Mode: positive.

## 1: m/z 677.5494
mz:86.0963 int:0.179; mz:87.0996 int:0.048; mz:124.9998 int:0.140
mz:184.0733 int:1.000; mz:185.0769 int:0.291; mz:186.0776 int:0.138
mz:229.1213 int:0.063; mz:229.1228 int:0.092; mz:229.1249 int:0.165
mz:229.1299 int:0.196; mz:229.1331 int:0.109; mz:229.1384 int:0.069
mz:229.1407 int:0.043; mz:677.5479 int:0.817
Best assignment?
Composition C37H76N2O6P+; not identified further. What was isolated is the M+2 isotope of that ion. Energy setting: 30.

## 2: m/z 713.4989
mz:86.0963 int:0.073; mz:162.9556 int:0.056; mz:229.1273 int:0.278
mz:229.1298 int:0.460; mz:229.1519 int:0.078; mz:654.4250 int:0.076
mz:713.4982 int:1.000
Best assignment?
Neutral losses: C3H9N to 654.4250. Composition C37H75KN2O6P+; not identified further. Another ion of the same compound would help confirm this. Energy setting: 30.

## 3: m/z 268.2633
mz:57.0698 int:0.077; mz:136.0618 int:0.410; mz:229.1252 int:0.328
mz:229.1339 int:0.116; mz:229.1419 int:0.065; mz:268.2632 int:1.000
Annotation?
Low-mass fragments fit 57.0698 C4H9+. No confident formula. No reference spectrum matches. Energy setting: 30.

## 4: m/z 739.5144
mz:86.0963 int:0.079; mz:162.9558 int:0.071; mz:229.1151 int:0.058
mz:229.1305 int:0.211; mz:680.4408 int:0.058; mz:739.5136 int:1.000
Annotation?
Neutral losses: C3H9N to 680.4408. Probably SM 34:2;O2, C39H77N2O6P, as [M+K]+. Another ion of the same compound would help confirm this. Energy setting: 30.

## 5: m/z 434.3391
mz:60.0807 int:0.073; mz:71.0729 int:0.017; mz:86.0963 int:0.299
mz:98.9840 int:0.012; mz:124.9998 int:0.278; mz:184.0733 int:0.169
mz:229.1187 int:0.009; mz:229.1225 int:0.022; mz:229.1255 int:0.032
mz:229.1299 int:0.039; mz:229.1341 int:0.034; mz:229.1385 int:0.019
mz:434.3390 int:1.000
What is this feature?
Ion C23H49NO4P+, likely [M+H]+ of C23H48NO4P; structure open. Likely class: Organonitrogen compounds. Energy setting: 30.
Structure candidates for C23H48NO4P [M+H]+, most likely first: 30% oleylphosphocholine, CCCCCCCCC=CCCCCCCCCOP(=O)([O-])OCC[N+](C)(C)C; 70% none of these

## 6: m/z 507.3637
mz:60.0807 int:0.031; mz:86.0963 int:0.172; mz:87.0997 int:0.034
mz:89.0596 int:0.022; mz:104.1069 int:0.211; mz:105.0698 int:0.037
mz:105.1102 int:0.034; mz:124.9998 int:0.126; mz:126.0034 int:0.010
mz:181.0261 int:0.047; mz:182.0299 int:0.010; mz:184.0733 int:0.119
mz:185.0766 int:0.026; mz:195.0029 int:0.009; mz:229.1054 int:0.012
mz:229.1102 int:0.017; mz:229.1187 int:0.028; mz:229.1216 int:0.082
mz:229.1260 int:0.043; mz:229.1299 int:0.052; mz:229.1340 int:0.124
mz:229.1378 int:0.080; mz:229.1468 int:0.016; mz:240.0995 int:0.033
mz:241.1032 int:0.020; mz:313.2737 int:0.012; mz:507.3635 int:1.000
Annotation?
Probably LPC O-18:2, C26H52NO6P, as [M+H]+. What was isolated is the M+1 isotope of that ion. Energy setting: 30.

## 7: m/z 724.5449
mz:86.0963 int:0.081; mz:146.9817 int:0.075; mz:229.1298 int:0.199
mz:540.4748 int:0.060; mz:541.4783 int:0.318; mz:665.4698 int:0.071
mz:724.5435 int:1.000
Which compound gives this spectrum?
[M+Na]+ of SM 34:2;O2, C39H77N2O6P. What was isolated is the M+1 isotope of that ion. Energy setting: 30.

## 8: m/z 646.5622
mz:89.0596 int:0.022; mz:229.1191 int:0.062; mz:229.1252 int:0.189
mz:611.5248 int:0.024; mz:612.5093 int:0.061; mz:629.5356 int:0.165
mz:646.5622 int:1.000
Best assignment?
Neutral losses: NH3 to 629.5356, H2O + NH3 to 611.5248. Low-mass fragments fit 89.0596 C4H9O2+. No confident formula. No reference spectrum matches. Energy setting: 30.

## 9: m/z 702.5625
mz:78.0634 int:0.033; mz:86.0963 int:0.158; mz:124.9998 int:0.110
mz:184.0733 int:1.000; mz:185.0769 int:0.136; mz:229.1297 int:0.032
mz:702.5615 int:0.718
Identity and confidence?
[M+H]+ of SM 34:2;O2, C39H77N2O6P. What was isolated is the M+1 isotope of that ion. Energy setting: 30.

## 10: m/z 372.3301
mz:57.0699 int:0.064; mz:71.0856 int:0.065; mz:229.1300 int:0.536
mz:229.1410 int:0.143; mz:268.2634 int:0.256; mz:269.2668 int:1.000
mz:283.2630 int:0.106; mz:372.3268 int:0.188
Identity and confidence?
Composition C21H43N2O3+; not identified further. What was isolated is the M+1 isotope of that ion. Energy setting: 30.

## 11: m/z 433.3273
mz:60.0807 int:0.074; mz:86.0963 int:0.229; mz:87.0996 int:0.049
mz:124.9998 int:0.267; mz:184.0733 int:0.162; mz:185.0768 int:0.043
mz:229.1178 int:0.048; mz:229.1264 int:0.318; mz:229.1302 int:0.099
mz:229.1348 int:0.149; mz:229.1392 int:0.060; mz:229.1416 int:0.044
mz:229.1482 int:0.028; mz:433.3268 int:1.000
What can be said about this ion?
Low-mass fragments fit 86.0963 C5H12N+, 60.0807 C3H10N+. No confident formula. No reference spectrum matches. Energy setting: 30.

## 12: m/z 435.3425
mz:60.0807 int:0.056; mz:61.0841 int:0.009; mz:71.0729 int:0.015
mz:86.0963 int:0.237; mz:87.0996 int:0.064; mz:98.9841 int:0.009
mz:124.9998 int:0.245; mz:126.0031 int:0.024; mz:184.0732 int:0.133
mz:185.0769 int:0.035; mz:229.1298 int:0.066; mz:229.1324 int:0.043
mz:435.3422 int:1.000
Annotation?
[M+H]+ of C23H48NO4P; a weak lead is [(Z)-octadec-8-enyl] 2-(trimethylazaniumyl)ethyl phosphate, CCCCCCCCCC=CCCCCCCCOP(=O)([O-])OCC[N+](C)(C)C or something close to it. Likely class: Organonitrogen compounds. What was isolated is the M+1 isotope of that ion. Energy setting: 30.

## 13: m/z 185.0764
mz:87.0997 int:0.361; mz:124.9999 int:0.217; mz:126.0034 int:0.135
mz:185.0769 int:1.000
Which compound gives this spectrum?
Neutral losses: C3H9N to 126.0034, H3PO4 to 87.0997. Composition C5H15NO4P+; not identified further. What was isolated is the M+1 isotope of that ion. Energy setting: 30.

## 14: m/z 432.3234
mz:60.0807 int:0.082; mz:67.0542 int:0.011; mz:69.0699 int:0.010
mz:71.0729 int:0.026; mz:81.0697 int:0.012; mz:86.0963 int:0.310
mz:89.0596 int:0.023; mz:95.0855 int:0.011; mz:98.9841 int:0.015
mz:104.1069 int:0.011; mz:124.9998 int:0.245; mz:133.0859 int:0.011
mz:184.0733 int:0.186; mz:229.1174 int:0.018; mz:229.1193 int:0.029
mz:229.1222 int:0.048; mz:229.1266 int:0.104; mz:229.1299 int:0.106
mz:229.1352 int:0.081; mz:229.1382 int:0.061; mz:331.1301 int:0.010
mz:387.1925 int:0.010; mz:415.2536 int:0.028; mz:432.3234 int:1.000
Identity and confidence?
Fragment formulas: 124.9998 C2H6O4P+, 86.0963 C5H12N+. Tentative composition C23H47NO4P+. Energy setting: 30.

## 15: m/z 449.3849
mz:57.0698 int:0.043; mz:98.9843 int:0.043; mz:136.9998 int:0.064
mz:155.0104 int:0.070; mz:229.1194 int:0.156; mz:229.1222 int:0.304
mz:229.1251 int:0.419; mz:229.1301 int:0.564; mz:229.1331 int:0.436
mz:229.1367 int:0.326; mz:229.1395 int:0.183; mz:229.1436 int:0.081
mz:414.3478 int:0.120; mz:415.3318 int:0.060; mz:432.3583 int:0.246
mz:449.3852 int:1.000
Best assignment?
Neutral losses: NH3 to 432.3583, H2O + NH3 to 414.3478. Low-mass fragments fit 57.0698 C4H9+. No confident formula. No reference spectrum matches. Energy setting: 30.

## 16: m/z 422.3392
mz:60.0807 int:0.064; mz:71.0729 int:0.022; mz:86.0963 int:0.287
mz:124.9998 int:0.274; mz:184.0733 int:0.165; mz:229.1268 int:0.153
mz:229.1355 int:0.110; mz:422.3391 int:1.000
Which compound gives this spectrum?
Main product ions: 184.0733 C5H15NO4P+, 124.9998 C2H6O4P+, 86.0963 C5H12N+, 60.0807 C3H10N+. Tentative composition C22H49NO4P+. Energy setting: 30.
Structure candidates, most likely first: 18% 2-[heptadecoxy(hydroxy)phosphoryl]oxyethyl-trimethylazanium, CCCCCCCCCCCCCCCCCOP(=O)(O)OCC[N+](C)(C)C as [M]+; 9% 3-[hexadecoxy(hydroxy)phosphoryl]oxypropyl-trimethylazanium, CCCCCCCCCCCCCCCCOP(=O)([O-])OCCC[N+](C)(C)C as [M+H]+; 7% 2-[hexadecoxy(methoxy)phosphoryl]oxyethyl-trimethylazanium, CCCCCCCCCCCCCCCCOP(=O)(OC)OCC[N+](C)(C)C as [M]+; 66% none of these
